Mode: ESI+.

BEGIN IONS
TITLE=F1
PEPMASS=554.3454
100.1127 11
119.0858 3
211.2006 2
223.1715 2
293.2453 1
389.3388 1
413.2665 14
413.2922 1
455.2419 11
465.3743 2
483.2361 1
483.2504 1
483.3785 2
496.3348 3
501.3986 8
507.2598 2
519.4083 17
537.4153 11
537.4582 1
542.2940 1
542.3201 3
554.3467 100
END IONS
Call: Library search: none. Formula: undetermined. By mass alone: 119.0858 C9H11+, 100.1127 C6H14N+. Retention 1.2 min.

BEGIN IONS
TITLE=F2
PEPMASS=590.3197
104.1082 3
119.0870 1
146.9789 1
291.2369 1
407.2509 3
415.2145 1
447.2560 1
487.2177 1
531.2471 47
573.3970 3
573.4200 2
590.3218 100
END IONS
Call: Probably LPC 22:6, C30H50NO7P, as [M+Na]+. (p = 0.74). Retention 1.2 min.
Assigned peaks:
590.3218 = C30H50NNaO7P+ (precursor)
531.2471 = C27H41NaO7P+ (loss of C3H9N)

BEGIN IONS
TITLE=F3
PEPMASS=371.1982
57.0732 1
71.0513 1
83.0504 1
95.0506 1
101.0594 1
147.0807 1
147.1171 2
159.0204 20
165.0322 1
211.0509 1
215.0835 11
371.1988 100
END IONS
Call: Reads as metal adduct ion. (p = 0.51). Retention 1.3 min.

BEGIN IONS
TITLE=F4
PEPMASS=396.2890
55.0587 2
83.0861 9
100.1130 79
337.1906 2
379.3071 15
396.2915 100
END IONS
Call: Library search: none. Formula candidates: C26H38NO2+ 0.45. By mass alone: 100.1130 C6H14N+, 83.0861 C6H11+. Retention 1.3 min.

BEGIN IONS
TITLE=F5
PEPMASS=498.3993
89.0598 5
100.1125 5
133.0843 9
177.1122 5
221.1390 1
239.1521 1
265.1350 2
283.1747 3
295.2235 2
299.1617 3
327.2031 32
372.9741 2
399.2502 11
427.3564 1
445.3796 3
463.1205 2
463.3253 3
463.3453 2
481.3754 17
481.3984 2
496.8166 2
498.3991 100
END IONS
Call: C25H56NO8+; most likely C25H52O8 as [M+NH4]+. No structure assigned. Likely class: Organooxygen compounds. (p = 0.73). Retention 1.3 min.
Chance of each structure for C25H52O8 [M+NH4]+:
CCCCCCCCCC(C)OCCOCCOCCOCCOCCOCCOCCO (in silico): 13%
CCCCCCCCCCCOCCOCCOCCOCCOCCOCCOCCO: 12%
other: 75%
Assigned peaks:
498.3991 = C25H56NO8+ (precursor)
481.3754 = C25H53O8+ (loss of NH3)
327.2031 = C14H31O8+ (loss of C11H25N)
283.1747 = C12H27O7+
221.1390 = C10H21O5+
177.1122 = C8H17O4+
89.0598 = C4H9O2+

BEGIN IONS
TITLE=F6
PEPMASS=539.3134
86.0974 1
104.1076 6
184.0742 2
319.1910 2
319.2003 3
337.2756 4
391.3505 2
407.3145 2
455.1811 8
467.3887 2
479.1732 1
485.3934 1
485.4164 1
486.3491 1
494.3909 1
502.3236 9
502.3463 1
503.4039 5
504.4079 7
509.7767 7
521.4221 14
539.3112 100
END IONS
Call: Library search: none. Formula: undetermined. By mass alone: 104.1076 C5H14NO+, 86.0974 C5H12N+. Retention 1.3 min.

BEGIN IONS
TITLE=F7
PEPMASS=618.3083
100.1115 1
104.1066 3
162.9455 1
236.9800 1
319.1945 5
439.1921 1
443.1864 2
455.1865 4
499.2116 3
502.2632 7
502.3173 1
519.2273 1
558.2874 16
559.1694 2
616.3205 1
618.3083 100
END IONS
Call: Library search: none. Formula: undetermined. Losses from the precursor: C2H4O2 to 558.2874. By mass alone: 104.1066 C5H14NO+. Retention 1.3 min.

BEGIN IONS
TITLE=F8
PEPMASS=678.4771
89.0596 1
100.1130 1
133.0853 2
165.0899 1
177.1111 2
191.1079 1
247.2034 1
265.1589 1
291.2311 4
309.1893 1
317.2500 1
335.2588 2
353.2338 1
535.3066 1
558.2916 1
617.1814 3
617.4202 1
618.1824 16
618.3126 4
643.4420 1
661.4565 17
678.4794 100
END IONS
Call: [M+NH4]+ of C35H64O11; a weak lead is CCCCCCCCCc1ccc(OCCOCCOCCOCCOCCOCCOCCOCCOCCOCCO)cc1 or something close to it. (p = 0.51). Retention 1.3 min.
Chance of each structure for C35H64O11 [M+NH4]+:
CCCCCCCCCc1ccc(OCCOCCOCCOCCOCCOCCOCCOCCOCCOCCO)cc1: 42%
CC(C)CC(C)CC(C)c1ccc(OCCOCCOCCOCCOCCOCCOCCOCCOCCOCCO)cc1: 6%
CCCCCCC(C)(C)c1ccc(OCCOCCOCCOCCOCCOCCOCCOCCOCCOCCO)cc1: 5%
CC(C)CCCCCCc1ccc(OCCOCCOCCOCCOCCOCCOCCOCCOCCOCCO)cc1: 4%
CCCCCCCCCc1ccccc1OCCOCCOCCOCCOCCOCCOCCOCCOCCOCCO: 3%
other: 40%
Assigned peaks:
678.4794 = C35H68NO11+ (precursor)
661.4565 = C35H65O11+ (loss of NH3)
335.2588 = C21H35O3+
291.2311 = C19H31O2+
265.1589 = C19H21O+
191.1079 = C12H15O2+
177.1111 = C8H17O4+
165.0899 = C10H13O2+
133.0853 = C6H13O3+
89.0596 = C4H9O2+

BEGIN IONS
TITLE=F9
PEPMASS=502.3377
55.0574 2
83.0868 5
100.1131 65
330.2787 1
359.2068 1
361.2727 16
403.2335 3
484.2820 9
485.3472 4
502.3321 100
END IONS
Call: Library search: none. Formula candidates: C26H48NO8+ 0.27. By mass alone: 100.1131 C6H14N+. Retention 1.4 min.

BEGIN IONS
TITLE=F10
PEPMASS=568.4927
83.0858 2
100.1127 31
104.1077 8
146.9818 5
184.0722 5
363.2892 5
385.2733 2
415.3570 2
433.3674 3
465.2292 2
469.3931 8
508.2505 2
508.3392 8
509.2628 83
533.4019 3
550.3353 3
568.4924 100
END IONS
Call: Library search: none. Formula: undetermined. By mass alone: 104.1077 C5H14NO+, 100.1127 C6H14N+. Retention 1.4 min.

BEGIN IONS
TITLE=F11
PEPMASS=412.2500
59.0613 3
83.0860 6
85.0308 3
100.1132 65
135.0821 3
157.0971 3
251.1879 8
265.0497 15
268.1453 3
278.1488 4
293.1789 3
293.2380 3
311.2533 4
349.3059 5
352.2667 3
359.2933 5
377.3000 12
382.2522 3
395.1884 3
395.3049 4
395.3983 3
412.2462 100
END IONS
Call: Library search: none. Formula: undetermined. By mass alone: 100.1132 C6H14N+, 83.0860 C6H11+. Retention 1.5 min.

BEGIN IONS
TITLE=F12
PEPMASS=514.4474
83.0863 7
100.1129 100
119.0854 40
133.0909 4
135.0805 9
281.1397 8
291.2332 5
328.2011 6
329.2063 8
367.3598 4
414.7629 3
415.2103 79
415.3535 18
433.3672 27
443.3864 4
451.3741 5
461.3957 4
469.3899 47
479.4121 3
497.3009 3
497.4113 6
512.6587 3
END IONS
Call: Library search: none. Formula: undetermined. Losses from the precursor: C2H7N to 469.3899. By mass alone: 119.0854 C9H11+, 100.1129 C6H14N+, 83.0863 C6H11+. Retention 1.5 min.

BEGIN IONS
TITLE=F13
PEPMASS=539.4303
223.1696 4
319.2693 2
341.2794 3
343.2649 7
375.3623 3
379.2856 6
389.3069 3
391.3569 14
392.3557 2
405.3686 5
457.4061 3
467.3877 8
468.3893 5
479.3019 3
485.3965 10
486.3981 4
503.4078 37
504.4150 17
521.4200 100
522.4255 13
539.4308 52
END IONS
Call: C32H59O6+; most likely C32H58O6 as [M+H]+. No structure assigned. (p = 0.72). Retention 1.5 min.
Chance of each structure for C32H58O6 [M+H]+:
13,20-dioxodotriacontanedioic acid, O=C(O)CCCCCCCCCCCC(=O)CCCCCCC(=O)CCCCCCCCCCCC(=O)O: 11%
other: 89%
Assigned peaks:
539.4308 = C32H59O6+ (precursor)
521.4200 = C32H57O5+ (loss of H2O)
504.4150 = C32H56O4+•
503.4078 = C32H55O4+ (loss of 2 H2O)
485.3965 = C32H53O3+ (loss of 3 H2O)
467.3877 = C32H51O2+ (loss of H8O4)
391.3569 = C26H47O2+ (loss of C6H12O4)
379.2856 = C23H39O4+ (loss of C9H20O2)
223.1696 = C14H23O2+

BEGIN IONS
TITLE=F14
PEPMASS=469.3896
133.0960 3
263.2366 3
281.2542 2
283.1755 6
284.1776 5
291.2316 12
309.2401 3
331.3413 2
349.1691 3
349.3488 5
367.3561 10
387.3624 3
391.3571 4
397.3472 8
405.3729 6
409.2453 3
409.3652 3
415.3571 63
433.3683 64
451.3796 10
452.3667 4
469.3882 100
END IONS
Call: C28H53O5+; most likely C28H52O5 as [M+H]+. No structure assigned. (p = 0.86). Retention 1.5 min.
Assigned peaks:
469.3882 = C28H53O5+ (precursor)
451.3796 = C28H51O4+ (loss of H2O)
433.3683 = C28H49O3+ (loss of 2 H2O)
415.3571 = C28H47O2+ (loss of 3 H2O)
409.3652 = C26H49O3+ (loss of C2H4O2)
405.3729 = C27H49O2+ (loss of CH2O2 + H2O)
397.3472 = C28H45O+ (loss of H8O4)
391.3571 = C26H47O2+ (loss of C2H6O3)
387.3624 = C27H47O+ (loss of CH6O4)
367.3561 = C24H47O2+ (loss of C4H6O3)
349.3488 = C24H45O+ (loss of C4H8O4)
263.2366 = C18H31O+

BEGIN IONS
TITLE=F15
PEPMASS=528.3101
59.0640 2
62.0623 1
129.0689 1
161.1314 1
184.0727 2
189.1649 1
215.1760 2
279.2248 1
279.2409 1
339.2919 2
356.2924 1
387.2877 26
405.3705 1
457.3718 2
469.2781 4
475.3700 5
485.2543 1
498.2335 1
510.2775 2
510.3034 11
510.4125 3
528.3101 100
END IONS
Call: Tentative composition C27H47NO7P+. (p = 0.88). Retention 1.5 min.
Assigned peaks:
528.3101 = C27H47NO7P+ (precursor)
387.2877 = C25H39O3+ (loss of C2H8NO4P)
184.0727 = C5H15NO4P+
161.1314 = C12H17+
129.0689 = C10H9+

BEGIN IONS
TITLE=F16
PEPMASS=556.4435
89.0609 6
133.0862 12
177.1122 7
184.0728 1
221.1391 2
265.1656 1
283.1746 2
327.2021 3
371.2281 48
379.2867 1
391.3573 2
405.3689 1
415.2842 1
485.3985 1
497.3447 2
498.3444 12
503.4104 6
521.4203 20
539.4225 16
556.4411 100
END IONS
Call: [M+NH4]+ of C28H58O9; a weak lead is Octaethylene glycol monododecyl ether, CCCCCCCCCCCCOCCOCCOCCOCCOCCOCCOCCOCCO or something close to it. (p = 0.60). Retention 1.5 min.
Chance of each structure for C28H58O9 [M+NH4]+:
Octaethylene glycol monododecyl ether, CCCCCCCCCCCCOCCOCCOCCOCCOCCOCCOCCOCCO: 60%
CCCCCCCCCCC(C)OCCOCCOCCOCCOCCOCCOCCOCCO (in silico): 3%
other: 37%
Assigned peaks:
556.4411 = C28H62NO9+ (precursor)
391.3573 = C26H47O2+ (loss of C2H15NO7)
371.2281 = C16H35O9+ (loss of C12H27N)
327.2021 = C14H31O8+
177.1122 = C8H17O4+
133.0862 = C6H13O3+

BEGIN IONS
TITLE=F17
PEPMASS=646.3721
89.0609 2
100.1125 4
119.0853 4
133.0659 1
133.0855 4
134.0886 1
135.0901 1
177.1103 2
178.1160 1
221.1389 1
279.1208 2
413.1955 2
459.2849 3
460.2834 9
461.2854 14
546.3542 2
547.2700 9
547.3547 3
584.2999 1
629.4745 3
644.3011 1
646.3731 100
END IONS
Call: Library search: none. Formula: undetermined. By mass alone: 119.0853 C9H11+, 100.1125 C6H14N+. Retention 1.5 min.

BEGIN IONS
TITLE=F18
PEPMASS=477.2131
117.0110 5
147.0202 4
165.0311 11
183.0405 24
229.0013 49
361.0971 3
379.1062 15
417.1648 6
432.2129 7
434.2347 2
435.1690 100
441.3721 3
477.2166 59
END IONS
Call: Tentative composition C22H39O7P2+. (p = 0.74). Retention 1.6 min.
Assigned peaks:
477.2166 = C22H39O7P2+ (precursor)
435.1690 = C19H33O7P2+ (loss of C3H6)
379.1062 = C15H25O7P2+ (loss of C7H14)
229.0013 = C5H11O6P2+
165.0311 = C5H10O4P+
147.0202 = C5H8O3P+

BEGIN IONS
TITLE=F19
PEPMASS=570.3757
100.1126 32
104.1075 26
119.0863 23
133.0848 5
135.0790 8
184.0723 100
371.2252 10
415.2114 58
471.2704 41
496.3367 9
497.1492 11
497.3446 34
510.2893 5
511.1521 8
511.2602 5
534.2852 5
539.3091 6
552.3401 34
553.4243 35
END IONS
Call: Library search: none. Formula candidates: C27H57NO9P+ 0.24. By mass alone: 119.0863 C9H11+, 104.1075 C5H14NO+, 100.1126 C6H14N+. Retention 1.7 min.

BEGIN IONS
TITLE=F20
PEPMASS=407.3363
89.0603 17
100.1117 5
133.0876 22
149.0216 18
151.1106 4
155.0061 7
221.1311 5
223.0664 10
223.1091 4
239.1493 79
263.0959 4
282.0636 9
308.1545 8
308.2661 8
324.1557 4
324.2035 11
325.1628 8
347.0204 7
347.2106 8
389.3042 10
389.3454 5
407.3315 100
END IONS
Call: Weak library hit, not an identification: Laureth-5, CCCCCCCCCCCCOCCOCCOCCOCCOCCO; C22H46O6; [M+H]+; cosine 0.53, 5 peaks. Formula: undetermined. By mass alone: 100.1117 C6H14N+, 89.0603 C4H9O2+. Retention 1.7 min.

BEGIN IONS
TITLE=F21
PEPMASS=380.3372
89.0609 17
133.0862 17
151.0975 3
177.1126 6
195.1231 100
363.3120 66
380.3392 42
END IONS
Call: Likely 3,6,9,12-Tetraoxatetracosan-1-ol, CCCCCCCCCCCCOCCOCCOCCOCCO or a close isomer (C20H42O5, [M+NH4]+). (p = 0.79). Retention 1.7 min.
Chance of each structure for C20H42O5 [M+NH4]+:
3,6,9,12-Tetraoxatetracosan-1-ol, CCCCCCCCCCCCOCCOCCOCCOCCO: 79%
2-[2-[2-[2-(3-methylundecoxy)ethoxy]ethoxy]ethoxy]ethanol, CCCCCCCCC(C)CCOCCOCCOCCOCCO: 4%
other: 17%
Assigned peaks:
380.3392 = C20H46NO5+ (precursor)
363.3120 = C20H43O5+ (loss of NH3)
195.1231 = C8H19O5+ (loss of C12H27N)

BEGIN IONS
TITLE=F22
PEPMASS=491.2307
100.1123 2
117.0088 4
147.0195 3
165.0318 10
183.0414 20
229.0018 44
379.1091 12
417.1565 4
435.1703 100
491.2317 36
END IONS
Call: Tentative composition C23H41O7P2+. Likely class: Benzene and substituted derivatives. (p = 0.59). Retention 1.7 min.
Assigned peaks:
491.2317 = C23H41O7P2+ (precursor)
435.1703 = C19H33O7P2+ (loss of C4H8)
379.1091 = C15H25O7P2+ (loss of C8H16)
229.0018 = C5H11O6P2+
165.0318 = C5H10O4P+

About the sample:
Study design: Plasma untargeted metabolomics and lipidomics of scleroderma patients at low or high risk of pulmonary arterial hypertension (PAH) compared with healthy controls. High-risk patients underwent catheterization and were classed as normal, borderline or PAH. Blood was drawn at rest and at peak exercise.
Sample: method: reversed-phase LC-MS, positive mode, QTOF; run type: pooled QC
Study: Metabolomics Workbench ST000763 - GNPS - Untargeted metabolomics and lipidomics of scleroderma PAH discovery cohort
